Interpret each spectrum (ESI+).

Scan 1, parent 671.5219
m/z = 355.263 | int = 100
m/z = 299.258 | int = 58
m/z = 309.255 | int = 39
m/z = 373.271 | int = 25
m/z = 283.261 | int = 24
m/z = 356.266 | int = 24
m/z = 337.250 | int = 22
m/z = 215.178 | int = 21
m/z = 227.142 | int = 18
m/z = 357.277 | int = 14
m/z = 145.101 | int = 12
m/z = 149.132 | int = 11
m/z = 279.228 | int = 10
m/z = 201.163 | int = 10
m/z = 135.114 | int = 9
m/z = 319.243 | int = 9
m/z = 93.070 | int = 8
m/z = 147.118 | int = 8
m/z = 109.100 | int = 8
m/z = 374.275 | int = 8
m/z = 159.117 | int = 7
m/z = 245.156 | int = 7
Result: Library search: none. No confident formula. By mass alone: 159.117 C12H15+, 145.101 C11H13+, 93.070 C7H9+. Elutes at 447 s.

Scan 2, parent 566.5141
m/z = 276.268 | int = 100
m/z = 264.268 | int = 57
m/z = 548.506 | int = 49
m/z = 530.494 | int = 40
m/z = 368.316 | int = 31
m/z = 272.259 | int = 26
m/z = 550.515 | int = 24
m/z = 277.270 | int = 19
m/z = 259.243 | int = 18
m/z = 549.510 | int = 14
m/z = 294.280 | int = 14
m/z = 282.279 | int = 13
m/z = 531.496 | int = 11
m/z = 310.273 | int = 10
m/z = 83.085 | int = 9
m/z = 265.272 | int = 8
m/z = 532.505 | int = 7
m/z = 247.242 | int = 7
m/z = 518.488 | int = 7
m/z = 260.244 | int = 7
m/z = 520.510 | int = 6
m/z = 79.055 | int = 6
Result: Ion C35H68NO4+, likely [M+H]+ of C35H67NO4; structure open. (p = 0.95). Elutes at 496 s.
Fragment ions: 79.055: C6H7+ | 83.085: C6H11+ | 247.242: C18H31+ | 259.243: C19H31+ | 264.268: C18H34N+ | 272.259: C16H34NO2+ | 276.268: C19H34N+ | 282.279: C18H36NO+ | 368.316: C22H42NO3+ (C13H26O lost) | 520.510: C34H66NO2+ (CH2O2 lost) | 530.494: C35H64NO2+ (2 H2O lost)

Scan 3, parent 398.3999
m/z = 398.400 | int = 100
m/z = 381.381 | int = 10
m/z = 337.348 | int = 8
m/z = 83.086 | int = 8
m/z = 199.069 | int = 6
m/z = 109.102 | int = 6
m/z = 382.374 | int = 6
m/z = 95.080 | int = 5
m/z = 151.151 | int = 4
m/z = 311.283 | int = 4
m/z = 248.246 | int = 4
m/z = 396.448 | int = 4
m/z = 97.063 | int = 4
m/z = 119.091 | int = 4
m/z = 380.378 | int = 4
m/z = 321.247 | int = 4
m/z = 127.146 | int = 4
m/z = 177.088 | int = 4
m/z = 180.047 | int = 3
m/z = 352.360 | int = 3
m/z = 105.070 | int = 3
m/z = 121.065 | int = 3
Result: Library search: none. No confident formula. By mass alone: 121.065 C8H9O+, 105.070 C8H9+, 83.086 C6H11+. Elutes at 477 s.

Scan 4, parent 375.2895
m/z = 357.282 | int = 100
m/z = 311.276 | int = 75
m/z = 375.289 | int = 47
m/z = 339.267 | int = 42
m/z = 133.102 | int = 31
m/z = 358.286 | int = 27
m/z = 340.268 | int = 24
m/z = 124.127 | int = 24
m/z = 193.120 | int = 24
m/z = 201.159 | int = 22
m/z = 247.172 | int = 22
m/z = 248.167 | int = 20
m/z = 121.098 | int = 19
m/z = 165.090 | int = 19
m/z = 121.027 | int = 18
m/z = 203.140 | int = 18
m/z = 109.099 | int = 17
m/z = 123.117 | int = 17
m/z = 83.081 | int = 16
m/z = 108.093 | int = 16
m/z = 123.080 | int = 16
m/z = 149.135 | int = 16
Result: Composition C24H39O3+; not identified further. Elutes at 565 s.

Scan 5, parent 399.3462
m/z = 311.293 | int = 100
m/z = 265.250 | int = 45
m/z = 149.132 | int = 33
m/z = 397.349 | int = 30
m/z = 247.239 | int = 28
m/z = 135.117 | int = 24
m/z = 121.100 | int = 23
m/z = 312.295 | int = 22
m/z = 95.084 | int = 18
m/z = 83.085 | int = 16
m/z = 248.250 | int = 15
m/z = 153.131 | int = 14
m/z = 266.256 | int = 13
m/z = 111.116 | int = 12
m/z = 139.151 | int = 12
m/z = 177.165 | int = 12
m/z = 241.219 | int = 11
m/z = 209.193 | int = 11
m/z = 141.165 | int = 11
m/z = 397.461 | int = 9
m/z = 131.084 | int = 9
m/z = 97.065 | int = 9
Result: Ion C24H47O4+, likely [M+H]+ of C24H46O4; structure open. Elutes at 469 s.

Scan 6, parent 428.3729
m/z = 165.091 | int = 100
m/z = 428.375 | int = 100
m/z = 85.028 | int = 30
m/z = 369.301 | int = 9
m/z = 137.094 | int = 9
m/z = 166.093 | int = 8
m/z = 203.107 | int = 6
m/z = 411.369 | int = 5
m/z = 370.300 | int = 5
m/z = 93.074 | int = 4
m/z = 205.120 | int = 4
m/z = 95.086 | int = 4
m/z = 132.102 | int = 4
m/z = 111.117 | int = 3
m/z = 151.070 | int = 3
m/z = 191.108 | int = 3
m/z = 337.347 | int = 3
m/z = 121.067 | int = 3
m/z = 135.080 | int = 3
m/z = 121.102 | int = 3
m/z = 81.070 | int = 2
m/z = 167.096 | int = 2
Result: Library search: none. Candidate ion formulas, none certain: C25H50NO4+, score 0.76. If C25H50NO4+: fragment formulas: 165.091 C10H13O2+, 85.028 C4H5O2+. Elutes at 417 s.

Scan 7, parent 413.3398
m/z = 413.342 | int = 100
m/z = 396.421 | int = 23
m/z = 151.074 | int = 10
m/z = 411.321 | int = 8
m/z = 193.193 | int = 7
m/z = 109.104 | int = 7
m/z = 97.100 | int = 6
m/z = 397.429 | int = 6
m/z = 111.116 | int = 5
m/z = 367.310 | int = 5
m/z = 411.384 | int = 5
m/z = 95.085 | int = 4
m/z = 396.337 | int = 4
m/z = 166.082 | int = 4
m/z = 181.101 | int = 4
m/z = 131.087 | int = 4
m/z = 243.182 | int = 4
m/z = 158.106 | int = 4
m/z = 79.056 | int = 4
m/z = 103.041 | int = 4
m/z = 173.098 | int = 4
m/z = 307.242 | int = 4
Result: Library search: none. No confident formula. By mass alone: 95.085 C7H11+. Elutes at 423 s.

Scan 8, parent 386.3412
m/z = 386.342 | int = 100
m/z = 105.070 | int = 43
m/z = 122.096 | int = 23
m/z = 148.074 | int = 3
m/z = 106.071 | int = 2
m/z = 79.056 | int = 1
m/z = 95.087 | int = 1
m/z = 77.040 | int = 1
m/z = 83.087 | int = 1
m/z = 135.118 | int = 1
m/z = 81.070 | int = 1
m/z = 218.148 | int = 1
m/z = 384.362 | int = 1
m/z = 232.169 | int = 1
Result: Tentatively the lipid FA 18:1 amide of phenethylamine (C26H43NO, [M+H]+). (p = 0.52). Elutes at 426 s.
Fragment ions: 105.070: C8H9+ | 122.096: C8H12N+ | 386.342: C26H44NO+ (precursor)

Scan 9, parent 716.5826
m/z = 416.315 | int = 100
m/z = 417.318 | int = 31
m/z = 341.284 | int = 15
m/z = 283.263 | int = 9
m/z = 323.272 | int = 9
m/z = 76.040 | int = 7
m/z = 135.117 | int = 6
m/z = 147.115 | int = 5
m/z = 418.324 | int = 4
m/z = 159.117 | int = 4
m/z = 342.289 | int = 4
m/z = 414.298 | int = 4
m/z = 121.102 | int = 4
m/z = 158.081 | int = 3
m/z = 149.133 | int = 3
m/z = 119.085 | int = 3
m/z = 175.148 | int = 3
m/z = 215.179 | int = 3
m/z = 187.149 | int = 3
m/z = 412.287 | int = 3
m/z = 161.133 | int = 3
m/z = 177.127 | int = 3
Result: Ion C44H78NO6+, likely [M+H]+ of C44H77NO6; structure open. (p = 0.88). Elutes at 463 s.
Fragment ions: 76.040: C2H6NO2+ | 135.117: C10H15+ | 159.117: C12H15+ | 283.263: C18H35O2+ | 341.284: C24H37O+ | 416.315: C26H42NO3+
Chance of each structure for C44H77NO6 [M+H]+: CCCCCCC(O)CCCCCCCCCCC(=O)OC1CCC2(C)C(CCC3C2CCC2(C)C(C(C)CCC(=O)NCC(=O)O)CCC32)C1 (in silico) (0.17) | not listed (0.83)

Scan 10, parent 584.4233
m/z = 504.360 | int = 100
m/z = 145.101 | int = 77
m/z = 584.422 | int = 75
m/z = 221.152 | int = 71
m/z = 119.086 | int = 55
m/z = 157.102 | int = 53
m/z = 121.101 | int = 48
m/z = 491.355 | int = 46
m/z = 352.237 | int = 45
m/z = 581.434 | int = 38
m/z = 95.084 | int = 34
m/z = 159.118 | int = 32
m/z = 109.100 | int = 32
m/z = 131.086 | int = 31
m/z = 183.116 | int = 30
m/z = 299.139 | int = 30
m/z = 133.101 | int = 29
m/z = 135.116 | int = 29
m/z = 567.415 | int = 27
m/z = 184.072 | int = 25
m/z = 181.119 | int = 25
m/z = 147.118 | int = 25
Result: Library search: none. No confident formula. By mass alone: 145.101 C11H13+, 133.101 C10H13+, 131.086 C10H11+, 121.101 C9H13+, 119.086 C9H11+. Elutes at 424 s.

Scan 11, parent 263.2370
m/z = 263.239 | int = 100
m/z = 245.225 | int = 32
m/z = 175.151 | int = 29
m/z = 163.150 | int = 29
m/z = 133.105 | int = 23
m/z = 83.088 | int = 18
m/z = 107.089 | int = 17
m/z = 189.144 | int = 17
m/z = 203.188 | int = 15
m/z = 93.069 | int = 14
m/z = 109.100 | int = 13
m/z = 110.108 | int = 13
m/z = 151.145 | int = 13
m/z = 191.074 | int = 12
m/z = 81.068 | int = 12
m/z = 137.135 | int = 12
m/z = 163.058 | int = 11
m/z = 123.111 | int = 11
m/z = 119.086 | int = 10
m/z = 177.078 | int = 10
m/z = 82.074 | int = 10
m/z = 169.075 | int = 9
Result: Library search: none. No confident formula. By mass alone: 119.086 C9H11+. Elutes at 453 s.

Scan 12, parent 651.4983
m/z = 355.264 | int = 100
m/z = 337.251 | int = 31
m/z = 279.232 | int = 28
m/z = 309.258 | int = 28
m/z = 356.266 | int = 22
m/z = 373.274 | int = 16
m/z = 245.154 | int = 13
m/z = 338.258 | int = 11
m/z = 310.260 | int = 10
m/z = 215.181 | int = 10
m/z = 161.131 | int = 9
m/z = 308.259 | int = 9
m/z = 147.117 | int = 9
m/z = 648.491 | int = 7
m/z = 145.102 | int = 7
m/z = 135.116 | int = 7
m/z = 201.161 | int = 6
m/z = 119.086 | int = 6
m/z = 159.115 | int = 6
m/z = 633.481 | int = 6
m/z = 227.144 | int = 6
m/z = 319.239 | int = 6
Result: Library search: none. No confident formula. By mass alone: 147.117 C11H15+, 135.116 C10H15+, 119.086 C9H11+. Elutes at 475 s.

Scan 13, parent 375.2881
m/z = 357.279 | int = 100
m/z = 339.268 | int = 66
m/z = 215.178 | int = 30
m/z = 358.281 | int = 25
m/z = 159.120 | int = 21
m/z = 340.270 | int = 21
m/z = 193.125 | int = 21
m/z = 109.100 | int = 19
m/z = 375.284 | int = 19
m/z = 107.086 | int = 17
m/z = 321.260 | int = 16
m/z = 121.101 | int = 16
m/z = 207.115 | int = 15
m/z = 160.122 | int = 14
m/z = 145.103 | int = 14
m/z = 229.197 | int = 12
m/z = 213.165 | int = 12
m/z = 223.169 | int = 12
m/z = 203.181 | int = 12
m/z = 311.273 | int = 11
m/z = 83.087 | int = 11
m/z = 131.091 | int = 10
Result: Composition C24H39O3+; not identified further. Elutes at 601 s.

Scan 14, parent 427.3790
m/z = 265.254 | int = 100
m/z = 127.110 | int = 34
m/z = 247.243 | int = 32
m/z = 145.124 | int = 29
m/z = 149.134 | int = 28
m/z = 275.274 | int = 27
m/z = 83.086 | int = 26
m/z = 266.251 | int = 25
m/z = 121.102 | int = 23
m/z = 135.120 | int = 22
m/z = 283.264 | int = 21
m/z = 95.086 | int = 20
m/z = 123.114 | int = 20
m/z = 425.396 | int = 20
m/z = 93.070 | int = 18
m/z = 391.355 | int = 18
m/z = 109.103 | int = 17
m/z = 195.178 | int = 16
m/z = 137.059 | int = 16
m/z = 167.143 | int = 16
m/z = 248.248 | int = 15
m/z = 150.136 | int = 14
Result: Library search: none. No confident formula. By mass alone: 167.143 C11H19O+, 95.086 C7H11+, 93.070 C7H9+, 83.086 C6H11+. Elutes at 461 s.

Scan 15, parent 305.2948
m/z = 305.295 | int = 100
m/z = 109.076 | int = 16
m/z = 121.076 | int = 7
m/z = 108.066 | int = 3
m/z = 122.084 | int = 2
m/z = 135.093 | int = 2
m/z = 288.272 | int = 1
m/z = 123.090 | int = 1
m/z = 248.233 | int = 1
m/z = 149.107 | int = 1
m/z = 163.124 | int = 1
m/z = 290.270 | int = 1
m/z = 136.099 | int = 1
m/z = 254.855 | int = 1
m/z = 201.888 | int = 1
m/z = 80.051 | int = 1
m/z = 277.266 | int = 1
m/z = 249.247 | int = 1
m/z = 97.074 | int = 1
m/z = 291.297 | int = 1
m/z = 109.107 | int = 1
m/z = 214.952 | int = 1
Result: Ion C20H37N2+, likely [M+H]+ of C20H36N2; structure open. A better scan would help confirm this. (p = 0.80). Elutes at 481 s.
Fragment ions: 109.076: C6H9N2+ (C14H28 lost) | 121.076: C7H9N2+ (C13H28 lost) | 122.084: C7H10N2+• | 149.107: C9H13N2+ (C11H24 lost) | 305.295: C20H37N2+ (precursor)
Chance of each structure for C20H36N2 [M+H]+: 77PPD, CC(C)CCC(C)Nc1ccc(NC(C)CCC(C)C)cc1 (0.17) | 4-tetradecylbenzene-1,2-diamine, CCCCCCCCCCCCCCc1ccc(N)c(N)c1 (0.03) | not listed (0.80)

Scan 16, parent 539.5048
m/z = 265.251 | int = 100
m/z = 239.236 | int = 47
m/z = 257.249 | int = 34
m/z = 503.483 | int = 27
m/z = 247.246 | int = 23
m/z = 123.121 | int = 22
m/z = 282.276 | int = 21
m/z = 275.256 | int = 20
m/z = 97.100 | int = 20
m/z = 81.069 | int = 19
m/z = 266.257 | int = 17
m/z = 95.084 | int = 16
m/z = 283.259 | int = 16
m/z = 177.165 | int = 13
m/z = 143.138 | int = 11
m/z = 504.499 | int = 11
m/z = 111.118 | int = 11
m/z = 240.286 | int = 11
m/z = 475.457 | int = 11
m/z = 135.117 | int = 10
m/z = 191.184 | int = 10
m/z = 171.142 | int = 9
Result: Tentative composition C34H67O4+. A better scan would help confirm this. Elutes at 594 s.

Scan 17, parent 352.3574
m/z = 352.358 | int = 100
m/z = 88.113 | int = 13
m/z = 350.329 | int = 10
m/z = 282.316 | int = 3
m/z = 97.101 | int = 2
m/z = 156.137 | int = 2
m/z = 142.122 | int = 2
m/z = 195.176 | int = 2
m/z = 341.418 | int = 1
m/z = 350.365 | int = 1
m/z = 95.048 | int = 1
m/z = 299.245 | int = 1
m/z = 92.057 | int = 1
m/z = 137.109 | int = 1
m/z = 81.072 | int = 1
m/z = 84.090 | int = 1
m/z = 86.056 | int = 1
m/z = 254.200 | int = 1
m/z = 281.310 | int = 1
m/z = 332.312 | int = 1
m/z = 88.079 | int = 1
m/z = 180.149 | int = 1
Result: Tentative composition C23H46NO+. (p = 0.67). Elutes at 432 s.
Fragment ions: 88.113: C5H14N+ | 97.101: C7H13+ | 142.122: C8H16NO+ | 156.137: C9H18NO+ (C14H28 lost) | 282.316: C19H40N+ (C4H6O lost) | 352.358: C23H46NO+ (precursor)

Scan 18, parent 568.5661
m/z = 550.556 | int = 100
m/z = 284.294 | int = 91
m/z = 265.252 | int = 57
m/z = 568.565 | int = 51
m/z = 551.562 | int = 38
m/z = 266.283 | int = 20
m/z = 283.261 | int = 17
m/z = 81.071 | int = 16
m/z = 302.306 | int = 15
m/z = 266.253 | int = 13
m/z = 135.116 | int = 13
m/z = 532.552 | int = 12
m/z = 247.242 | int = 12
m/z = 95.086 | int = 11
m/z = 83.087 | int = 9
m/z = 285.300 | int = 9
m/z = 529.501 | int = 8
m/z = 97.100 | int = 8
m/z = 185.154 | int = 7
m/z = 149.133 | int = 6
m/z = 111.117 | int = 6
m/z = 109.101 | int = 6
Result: Likely the lipid Cer 36:0;O2 (C36H73NO3, [M+H]+). (p = 0.81). Elutes at 597 s.
Fragment ions: 95.086: C7H11+ | 97.100: C7H13+ | 109.101: C8H13+ | 111.117: C8H15+ | 135.116: C10H15+ | 149.133: C11H17+ | 185.154: C11H21O2+ | 247.242: C18H31+ | 265.252: C18H33O+ | 266.283: C18H36N+ | 284.294: C18H38NO+ | 302.306: C18H40NO2+ | 550.556: C36H72NO2+ (H2O lost) | 568.565: C36H74NO3+ (precursor)

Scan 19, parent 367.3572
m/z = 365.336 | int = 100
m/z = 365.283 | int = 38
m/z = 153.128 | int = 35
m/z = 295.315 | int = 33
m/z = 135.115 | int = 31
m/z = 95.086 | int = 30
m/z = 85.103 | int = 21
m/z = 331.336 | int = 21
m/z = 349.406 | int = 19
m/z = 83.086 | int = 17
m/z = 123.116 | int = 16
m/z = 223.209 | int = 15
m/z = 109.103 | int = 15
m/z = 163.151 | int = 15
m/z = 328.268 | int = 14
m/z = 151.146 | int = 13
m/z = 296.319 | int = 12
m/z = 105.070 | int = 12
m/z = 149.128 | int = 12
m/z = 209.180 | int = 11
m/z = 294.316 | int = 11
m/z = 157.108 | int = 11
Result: Tentative composition C24H47O2+. Some main peaks are unassigned, so the spectrum may be mixed. Elutes at 416 s.

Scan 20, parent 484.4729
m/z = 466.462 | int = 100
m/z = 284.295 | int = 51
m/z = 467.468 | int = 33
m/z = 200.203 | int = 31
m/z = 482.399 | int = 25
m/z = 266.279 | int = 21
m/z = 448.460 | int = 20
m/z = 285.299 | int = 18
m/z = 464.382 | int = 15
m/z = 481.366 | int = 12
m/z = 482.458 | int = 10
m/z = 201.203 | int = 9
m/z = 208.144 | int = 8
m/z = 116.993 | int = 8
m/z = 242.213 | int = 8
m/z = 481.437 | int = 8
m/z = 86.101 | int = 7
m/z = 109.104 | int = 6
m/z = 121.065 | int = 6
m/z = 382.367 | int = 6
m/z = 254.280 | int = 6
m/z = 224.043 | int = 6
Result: Ion C30H62NO3+, likely [M+H]+ of C30H61NO3; structure open. (p = 0.96). Elutes at 472 s.
Fragment ions: 121.065: C8H9O+ | 284.295: C18H38NO+ | 382.367: C24H48NO2+ (C6H14O lost) | 466.462: C30H60NO2+ (H2O lost)

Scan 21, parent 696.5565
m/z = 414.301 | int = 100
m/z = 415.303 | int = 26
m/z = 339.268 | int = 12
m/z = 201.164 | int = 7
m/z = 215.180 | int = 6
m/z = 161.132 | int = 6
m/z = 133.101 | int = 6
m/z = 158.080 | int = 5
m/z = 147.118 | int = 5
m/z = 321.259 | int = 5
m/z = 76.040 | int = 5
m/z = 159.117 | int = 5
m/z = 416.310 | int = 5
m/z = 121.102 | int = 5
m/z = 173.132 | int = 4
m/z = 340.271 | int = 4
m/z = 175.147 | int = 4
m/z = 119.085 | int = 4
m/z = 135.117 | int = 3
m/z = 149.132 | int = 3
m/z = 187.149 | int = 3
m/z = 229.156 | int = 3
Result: Tentative composition C44H74NO5+. (p = 0.81). Elutes at 492 s.
Fragment ions: 76.040: C2H6NO2+ | 121.102: C9H13+ | 133.101: C10H13+ | 158.080: C7H12NO3+ | 159.117: C12H15+ | 161.132: C12H17+ | 173.132: C13H17+ | 201.164: C15H21+ | 215.180: C16H23+ | 321.259: C24H33+ | 339.268: C24H35O+ | 414.301: C26H40NO3+

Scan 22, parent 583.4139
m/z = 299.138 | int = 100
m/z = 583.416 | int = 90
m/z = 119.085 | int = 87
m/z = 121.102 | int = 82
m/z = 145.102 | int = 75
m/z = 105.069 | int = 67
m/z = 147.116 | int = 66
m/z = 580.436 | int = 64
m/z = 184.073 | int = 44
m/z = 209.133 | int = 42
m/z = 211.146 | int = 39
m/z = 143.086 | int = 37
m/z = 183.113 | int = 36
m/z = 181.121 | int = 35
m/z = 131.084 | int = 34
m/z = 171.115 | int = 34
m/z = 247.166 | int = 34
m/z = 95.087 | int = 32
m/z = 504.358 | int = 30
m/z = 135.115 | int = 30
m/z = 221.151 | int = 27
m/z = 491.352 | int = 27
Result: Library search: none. No confident formula. By mass alone: 143.086 C11H11+, 119.085 C9H11+. Elutes at 431 s.

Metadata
Source: Homo sapiens
Instrument: maXis
Study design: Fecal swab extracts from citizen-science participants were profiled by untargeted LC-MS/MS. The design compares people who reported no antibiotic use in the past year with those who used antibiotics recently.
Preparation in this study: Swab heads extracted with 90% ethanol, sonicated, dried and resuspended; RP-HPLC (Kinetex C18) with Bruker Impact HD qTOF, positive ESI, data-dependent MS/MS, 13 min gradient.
Method: RP C18 LC-MS/MS positive, maXis qTOF
Extract: 90% ethanol
Material: feces (swab extract)
Data set: AMG 500 antibiotics 09222016
